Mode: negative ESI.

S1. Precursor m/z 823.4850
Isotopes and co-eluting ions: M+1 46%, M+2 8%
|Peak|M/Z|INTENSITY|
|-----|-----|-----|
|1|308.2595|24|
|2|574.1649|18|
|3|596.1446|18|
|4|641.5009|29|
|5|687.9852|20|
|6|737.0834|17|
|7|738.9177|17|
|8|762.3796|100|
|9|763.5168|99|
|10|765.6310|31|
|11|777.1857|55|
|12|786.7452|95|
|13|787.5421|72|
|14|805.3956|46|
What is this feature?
Best ion formula, uncertain: C44H71O14-. Much of the strong signal is not assigned to this ion. Retention time: 99.2 min. Collision energy 35.

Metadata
Listed for the study as a whole: Petroselinum crispum, blank sample
Mass spectrometer: LTQ-FT (Thermo Fisher Scientific)
Run details: organism: Petroselinum crispum; tissue: shoot; treatment: cultivation shelf grown
Study: LC-MS analysis of parsley
Accession: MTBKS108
